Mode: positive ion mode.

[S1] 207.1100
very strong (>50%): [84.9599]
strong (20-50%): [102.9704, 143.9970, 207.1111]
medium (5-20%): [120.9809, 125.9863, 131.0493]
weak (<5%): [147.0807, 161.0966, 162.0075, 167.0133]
Tentative composition C9H16N2NaO2+. This ion alone may not settle the call. Some main peaks are unassigned, so the spectrum may be mixed. tR 4.3 min.

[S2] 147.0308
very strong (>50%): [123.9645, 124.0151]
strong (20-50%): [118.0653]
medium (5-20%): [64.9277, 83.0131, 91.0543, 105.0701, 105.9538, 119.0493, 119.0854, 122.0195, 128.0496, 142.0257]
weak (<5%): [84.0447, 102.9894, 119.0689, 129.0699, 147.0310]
Fragments with one fitting formula: 83.0131 C4H3O2+. tR 4.3 min.

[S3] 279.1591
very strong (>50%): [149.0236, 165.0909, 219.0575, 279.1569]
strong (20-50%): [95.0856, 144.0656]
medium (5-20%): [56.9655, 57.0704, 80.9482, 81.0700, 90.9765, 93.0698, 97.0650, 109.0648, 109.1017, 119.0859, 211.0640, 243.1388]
Mass differences fit 2 H2O to 243.1388. Fragments with one fitting formula: 119.0859 C9H11+, 109.1017 C8H13+, 109.0648 C7H9O+, 97.0650 C6H9O+, 95.0856 C7H11+, 93.0698 C7H9+, 81.0700 C6H9+, 57.0704 C4H9+. tR 4.2 min.

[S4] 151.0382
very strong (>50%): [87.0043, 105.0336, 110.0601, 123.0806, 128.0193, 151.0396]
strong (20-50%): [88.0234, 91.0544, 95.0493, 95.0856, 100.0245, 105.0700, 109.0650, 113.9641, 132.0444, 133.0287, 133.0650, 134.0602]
Tentative composition C8H7O3+. Some main peaks are unassigned, so the spectrum may be mixed. tR 4.3 min.

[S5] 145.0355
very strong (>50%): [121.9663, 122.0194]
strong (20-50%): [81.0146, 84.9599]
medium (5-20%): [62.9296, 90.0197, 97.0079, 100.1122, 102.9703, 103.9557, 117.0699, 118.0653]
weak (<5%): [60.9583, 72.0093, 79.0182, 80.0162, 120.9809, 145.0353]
Unknown. tR 4.1 min.

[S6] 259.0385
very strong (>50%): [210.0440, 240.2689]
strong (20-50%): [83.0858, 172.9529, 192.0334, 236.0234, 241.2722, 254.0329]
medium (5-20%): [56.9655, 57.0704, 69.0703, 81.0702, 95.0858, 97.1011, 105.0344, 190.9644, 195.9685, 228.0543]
Fragments with one fitting formula: 95.0858 C7H11+, 83.0858 C6H11+, 81.0702 C6H9+, 69.0703 C5H9+, 57.0704 C4H9+. tR 4.2 min.

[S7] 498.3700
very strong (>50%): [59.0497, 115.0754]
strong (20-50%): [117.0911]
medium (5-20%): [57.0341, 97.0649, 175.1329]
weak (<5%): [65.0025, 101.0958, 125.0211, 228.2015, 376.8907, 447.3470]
Tentative formulas, best first: C28H53NO4P+ 0.65; C30H48N3O3+ 0.34. Top candidate: [M+H]+ of C28H52NO4P. Assuming C28H53NO4P+: main product ions: 97.0649 C6H9O+, 59.0497 C3H7O+, 57.0341 C3H5O+. tR 4.0 min.

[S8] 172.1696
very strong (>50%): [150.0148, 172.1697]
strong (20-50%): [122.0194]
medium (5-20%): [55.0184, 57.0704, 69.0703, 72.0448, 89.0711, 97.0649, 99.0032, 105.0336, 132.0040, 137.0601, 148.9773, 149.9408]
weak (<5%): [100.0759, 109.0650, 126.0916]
Ion C10H22NO+, likely [M+H]+ of C10H21NO; structure open. Some main peaks are unassigned, so the spectrum may be mixed. tR 4.0 min.

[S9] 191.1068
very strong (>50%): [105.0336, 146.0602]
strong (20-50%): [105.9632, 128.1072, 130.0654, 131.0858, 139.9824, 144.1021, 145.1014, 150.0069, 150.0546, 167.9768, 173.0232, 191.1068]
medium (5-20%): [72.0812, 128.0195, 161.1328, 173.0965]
Tentative composition C12H15O2+. Some main peaks are unassigned, so the spectrum may be mixed. tR 4.1 min.

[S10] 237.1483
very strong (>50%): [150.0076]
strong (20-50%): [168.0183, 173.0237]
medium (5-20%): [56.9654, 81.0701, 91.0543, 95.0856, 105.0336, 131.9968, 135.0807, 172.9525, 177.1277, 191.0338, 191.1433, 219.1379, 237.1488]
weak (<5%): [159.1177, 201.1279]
Composition C14H21O3+; not identified further. A better scan would help confirm this. Some main peaks are unassigned, so the spectrum may be mixed. tR 4.3 min.

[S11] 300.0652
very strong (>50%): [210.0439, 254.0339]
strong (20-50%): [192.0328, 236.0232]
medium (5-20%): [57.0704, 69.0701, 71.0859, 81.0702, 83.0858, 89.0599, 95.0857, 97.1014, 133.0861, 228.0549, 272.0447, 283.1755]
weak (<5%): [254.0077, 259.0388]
Fragments with one fitting formula: 97.1014 C7H13+, 95.0857 C7H11+, 89.0599 C4H9O2+, 83.0858 C6H11+, 81.0702 C6H9+, 71.0859 C5H11+, 69.0701 C5H9+, 57.0704 C4H9+. tR 4.2 min.

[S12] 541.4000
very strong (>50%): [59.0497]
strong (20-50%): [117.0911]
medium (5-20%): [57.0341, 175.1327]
Fragments with one fitting formula: 117.0911 C6H13O2+, 59.0497 C3H7O+, 57.0341 C3H5O+. tR 4.1 min.

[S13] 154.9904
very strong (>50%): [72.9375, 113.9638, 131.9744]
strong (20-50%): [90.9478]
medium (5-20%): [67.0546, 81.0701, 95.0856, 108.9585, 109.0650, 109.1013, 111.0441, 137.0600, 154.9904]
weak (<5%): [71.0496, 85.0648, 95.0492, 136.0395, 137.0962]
Reads as inorganic or metal-containing ion. Estimated probability 0.80. tR 4.3 min.

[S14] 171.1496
very strong (>50%): [88.9527, 89.0711 [C3H9N2O+ (C6H10 lost)], 105.0336, 171.1493 [C9H19N2O+ precursor]]
strong (20-50%): [55.0548 [C4H7+], 72.0448 [C3H6NO+ (C6H13N lost)], 83.0858 [C6H11+ (C3H8N2O lost)], 97.0650 [C6H9O+ (C3H10N2 lost)], 97.1013 [C7H13+ (C2H6N2O lost)], 100.0758 [C5H10NO+ (C4H9N lost)], 130.0501, 148.9773, 150.0075, 168.0180]
medium (5-20%): [69.0703 [C5H9+], 84.0447 [C4H6NO+ (C5H13N lost)], 95.0129, 106.9632]
Ion C9H19N2O+, likely [M+H]+ of C9H18N2O; structure open. A better scan would help confirm this. Estimated probability 0.84. tR 4.3 min.

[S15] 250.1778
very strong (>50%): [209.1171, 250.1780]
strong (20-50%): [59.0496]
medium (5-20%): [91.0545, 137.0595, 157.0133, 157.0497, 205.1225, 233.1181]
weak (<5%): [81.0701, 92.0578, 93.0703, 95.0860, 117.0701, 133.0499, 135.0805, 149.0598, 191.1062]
Composition C13H25NNaO2+; not identified further. This ion alone may not settle the call. tR 4.1 min.

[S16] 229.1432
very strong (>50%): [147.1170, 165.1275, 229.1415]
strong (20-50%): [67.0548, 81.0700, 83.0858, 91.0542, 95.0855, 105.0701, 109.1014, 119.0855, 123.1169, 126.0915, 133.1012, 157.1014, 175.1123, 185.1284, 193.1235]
Mass differences fit 3 H2O to 175.1123, CH2O2 + H2O to 165.1275, C6H10O4 to 83.0858. Fragments with one fitting formula: 165.1275 C11H17O+, 123.1169 C9H15+, 109.1014 C8H13+, 95.0855 C7H11+, 83.0858 C6H11+, 81.0700 C6H9+, 67.0548 C5H7+. tR 4.2 min.

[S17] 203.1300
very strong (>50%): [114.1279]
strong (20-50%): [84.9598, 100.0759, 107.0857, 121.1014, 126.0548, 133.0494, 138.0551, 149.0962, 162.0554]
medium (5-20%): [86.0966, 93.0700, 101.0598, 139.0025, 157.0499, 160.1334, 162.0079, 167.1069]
Fragments with one fitting formula: 149.0962 C10H13O+, 114.1279 C7H16N+, 86.0966 C5H12N+. tR 4.0 min.

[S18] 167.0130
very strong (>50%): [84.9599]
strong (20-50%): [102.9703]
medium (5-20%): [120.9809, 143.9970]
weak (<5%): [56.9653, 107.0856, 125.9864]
Reads as inorganic or metal-containing ion. Estimated probability 0.80. tR 4.1 min.

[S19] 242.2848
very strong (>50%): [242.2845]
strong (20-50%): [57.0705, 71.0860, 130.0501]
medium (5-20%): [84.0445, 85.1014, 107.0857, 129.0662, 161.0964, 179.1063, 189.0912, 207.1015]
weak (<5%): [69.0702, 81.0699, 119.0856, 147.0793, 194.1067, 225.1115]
Composition C16H36N+; not identified further. tR 4.1 min.

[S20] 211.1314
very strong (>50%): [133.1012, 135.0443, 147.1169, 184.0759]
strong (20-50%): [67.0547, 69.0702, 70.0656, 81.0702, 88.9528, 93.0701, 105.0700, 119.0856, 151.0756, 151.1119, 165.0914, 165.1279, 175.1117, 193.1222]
Fragments with one fitting formula: 151.1119 C10H15O+, 147.1169 C11H15+, 133.1012 C10H13+, 119.0856 C9H11+, 105.0700 C8H9+, 93.0701 C7H9+, 81.0702 C6H9+, 69.0702 C5H9+, 67.0547 C5H7+. tR 4.1 min.

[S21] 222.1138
very strong (>50%): [105.0337 [C7H5O+], 181.0722]
strong (20-50%): [222.1125 [C12H16NO3+ precursor]]
medium (5-20%): [58.0656 [C3H8N+], 91.0542 [C7H7+], 106.0371, 119.0494 [C8H7O+], 163.0750 [C10H11O2+ (C2H5NO lost)], 178.1229 [C11H16NO+ (CO2 lost)], 180.0659 [C9H10NO3+ (C3H6 lost)]]
weak (<5%): [105.0700, 119.0859 [C9H11+], 131.0498 [C9H7O+ (C3H9NO2 lost)], 135.0443 [C8H7O2+ (C4H9NO lost)], 161.1330, 163.0394, 176.9808, 199.9969]
Tentative composition C12H16NO3+. A better scan would help confirm this. Estimated probability 0.70. tR 4.3 min.
Chance of each structure for C12H16NO3 [M]+: C[N+](C)(C)CC(=O)c1ccc(C(=O)O)cc1 (in silico) (7%); C[N+](C)(C)C(C(=O)O)C(=O)c1ccccc1 (in silico) (6%); none of these (87%)

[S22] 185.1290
very strong (>50%): [126.0915 [C7H12NO+ (C2H5NO lost)]]
strong (20-50%): [84.9599, 125.1075 [C7H13N2+ (C2H4O2 lost)]]
medium (5-20%): [98.0602 [C5H8NO+ (C4H9NO lost)], 100.0758 [C5H10NO+ (C4H7NO lost)], 102.9704, 143.1181 [C7H15N2O+ (C2H2O lost)], 162.0076, 185.1287 [C9H17N2O2+ precursor]]
weak (<5%): [83.0858, 109.0648, 120.9810, 127.0947, 143.9969]
[M+H]+ of C9H16N2O2; best candidate, uncertain: N-[3-(2-oxopyrrolidin-1-yl)propyl]acetamide, CC(=O)NCCCN1CCCC1=O. Estimated probability 0.50. tR 4.1 min.
Chance of each structure for C9H16N2O2 [M+H]+: N-[3-(2-oxopyrrolidin-1-yl)propyl]acetamide, CC(=O)NCCCN1CCCC1=O (50%); none of these (50%)

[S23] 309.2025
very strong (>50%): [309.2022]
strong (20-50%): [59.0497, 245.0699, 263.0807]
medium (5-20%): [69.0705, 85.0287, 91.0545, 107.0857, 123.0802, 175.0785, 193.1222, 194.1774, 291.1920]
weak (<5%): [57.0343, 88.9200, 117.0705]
Mass differences fit H2O to 291.1920. Fragments with one fitting formula: 107.0857 C8H11+, 91.0545 C7H7+, 85.0287 C4H5O2+, 69.0705 C5H9+, 59.0497 C3H7O+. tR 4.2 min.

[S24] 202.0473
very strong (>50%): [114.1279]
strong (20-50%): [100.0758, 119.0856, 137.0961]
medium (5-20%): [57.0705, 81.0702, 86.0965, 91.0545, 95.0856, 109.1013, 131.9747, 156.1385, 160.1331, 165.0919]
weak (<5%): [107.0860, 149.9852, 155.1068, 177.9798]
Fragments with one fitting formula: 91.0545 C7H7+. tR 4.0 min.

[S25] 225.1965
very strong (>50%): [225.1964 [C13H25N2O+ precursor]]
strong (20-50%): [100.1122 [C6H14N+], 151.0392]
medium (5-20%): [61.0402, 83.0857 [C6H11+], 84.9599, 143.1180 [C7H15N2O+ (C6H10 lost)], 143.9969, 162.0076]
weak (<5%): [55.0549 [C4H7+], 69.0703 [C5H9+], 91.0542 [C7H7+], 101.9499, 117.9797, 119.0856 [C9H11+], 161.0965, 161.9699, 189.0909]
[M+H]+ of C13H24N2O; best candidate, uncertain: Dicyclohexylurea, O=C(NC1CCCCC1)NC1CCCCC1. Estimated probability 0.65. tR 4.2 min.
Chance of each structure for C13H24N2O [M+H]+: Dicyclohexylurea, O=C(NC1CCCCC1)NC1CCCCC1 (65%); none of these (35%)

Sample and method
MS platform: Q Exactive
This injection: method: C18 positive ESI, Q Exactive; run type: blank
Title: Amerindians UrbanizationGradient
Tags: feces, urine, skin, urban
